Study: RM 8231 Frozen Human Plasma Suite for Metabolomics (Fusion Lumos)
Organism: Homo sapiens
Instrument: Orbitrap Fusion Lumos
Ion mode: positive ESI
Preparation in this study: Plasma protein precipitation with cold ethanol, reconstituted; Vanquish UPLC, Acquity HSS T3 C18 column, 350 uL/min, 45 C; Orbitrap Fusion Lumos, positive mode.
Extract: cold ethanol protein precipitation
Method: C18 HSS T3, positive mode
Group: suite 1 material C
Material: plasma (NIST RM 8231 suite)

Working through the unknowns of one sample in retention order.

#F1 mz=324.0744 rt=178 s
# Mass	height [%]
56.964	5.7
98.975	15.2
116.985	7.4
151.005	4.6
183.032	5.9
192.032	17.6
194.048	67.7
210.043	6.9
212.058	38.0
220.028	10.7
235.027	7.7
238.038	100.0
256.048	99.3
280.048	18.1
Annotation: Likely metal adduct ion.

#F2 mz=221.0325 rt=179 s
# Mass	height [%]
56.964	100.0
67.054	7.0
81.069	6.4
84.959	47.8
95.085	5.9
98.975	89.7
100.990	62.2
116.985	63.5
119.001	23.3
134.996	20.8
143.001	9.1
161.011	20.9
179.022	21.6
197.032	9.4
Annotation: Probably not a sample metabolite as such: calcium adduct ion, CaC6H13O6+.

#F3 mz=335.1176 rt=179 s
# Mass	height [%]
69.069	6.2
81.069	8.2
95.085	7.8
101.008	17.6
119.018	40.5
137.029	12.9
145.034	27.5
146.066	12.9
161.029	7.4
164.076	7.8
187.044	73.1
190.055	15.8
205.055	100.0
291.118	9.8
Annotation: Low-mass fragments fit 95.085 C7H11+, 81.069 C6H9+, 69.069 C5H9+.

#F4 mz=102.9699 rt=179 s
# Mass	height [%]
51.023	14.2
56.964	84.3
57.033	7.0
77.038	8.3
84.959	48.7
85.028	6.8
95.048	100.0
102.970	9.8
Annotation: Probably not a sample metabolite as such: calcium adduct ion, CaCH3O3+.

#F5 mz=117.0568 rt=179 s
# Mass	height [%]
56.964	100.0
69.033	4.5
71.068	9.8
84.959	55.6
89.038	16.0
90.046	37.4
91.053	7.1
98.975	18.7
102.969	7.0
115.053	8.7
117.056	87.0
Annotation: Precursor loses HCN to 90.046. Low-mass fragments fit 89.038 C7H5+.

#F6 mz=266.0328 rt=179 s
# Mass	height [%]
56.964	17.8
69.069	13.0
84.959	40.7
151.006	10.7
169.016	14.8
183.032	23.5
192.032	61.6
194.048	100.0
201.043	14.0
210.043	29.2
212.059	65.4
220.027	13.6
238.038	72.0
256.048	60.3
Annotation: Probably not a sample metabolite as such: calcium adduct ion, CaC10H12NO5+.

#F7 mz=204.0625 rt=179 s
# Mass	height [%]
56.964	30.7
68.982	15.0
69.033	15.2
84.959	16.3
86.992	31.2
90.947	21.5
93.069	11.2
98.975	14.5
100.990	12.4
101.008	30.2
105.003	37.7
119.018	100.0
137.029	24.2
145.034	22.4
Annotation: The ion is C9H11NNaO3+. Another ion of the same compound would help confirm this. Some main peaks are unassigned, so the spectrum may be mixed.

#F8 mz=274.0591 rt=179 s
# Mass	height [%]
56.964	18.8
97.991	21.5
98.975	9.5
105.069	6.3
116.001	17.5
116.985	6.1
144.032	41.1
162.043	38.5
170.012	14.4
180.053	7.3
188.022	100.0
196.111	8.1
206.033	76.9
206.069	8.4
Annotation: Probably not a sample metabolite as such: calcium adduct ion, CaC9H16NO6+.

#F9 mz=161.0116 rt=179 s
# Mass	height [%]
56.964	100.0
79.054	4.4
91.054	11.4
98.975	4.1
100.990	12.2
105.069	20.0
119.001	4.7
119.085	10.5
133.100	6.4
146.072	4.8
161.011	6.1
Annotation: Likely metal adduct ion.

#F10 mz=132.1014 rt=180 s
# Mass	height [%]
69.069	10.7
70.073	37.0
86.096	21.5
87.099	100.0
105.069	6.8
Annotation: The ion is C6H14NO2+. Some main peaks are unassigned, so the spectrum may be mixed.

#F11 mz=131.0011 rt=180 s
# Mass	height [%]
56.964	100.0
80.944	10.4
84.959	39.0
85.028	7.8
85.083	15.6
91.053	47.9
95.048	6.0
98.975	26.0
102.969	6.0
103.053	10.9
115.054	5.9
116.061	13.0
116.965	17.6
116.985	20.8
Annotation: Probably not a sample metabolite as such: calcium adduct ion, CaC3H7O3+.

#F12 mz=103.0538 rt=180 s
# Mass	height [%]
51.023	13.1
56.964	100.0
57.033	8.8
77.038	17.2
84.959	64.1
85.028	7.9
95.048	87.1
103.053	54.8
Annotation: The ion is C8H7+. Possibly formed in the source. Some main peaks are unassigned, so the spectrum may be mixed.

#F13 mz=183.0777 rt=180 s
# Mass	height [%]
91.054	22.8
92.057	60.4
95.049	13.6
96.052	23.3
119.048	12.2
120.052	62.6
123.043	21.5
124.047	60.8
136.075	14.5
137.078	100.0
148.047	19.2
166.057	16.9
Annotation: Low-mass fragments fit 95.049 C6H7O+, 91.054 C7H7+.

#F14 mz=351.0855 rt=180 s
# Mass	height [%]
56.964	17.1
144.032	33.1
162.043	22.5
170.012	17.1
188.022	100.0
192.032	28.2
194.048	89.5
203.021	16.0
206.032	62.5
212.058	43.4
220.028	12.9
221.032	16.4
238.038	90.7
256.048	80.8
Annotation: Likely metal adduct ion.

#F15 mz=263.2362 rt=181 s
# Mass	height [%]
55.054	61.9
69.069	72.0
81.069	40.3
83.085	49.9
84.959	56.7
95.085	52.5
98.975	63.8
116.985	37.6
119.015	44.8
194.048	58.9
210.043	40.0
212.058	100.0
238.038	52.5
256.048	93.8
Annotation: The ion is C18H31O+. This scan alone may not settle the call. Some main peaks are unassigned, so the spectrum may be mixed.
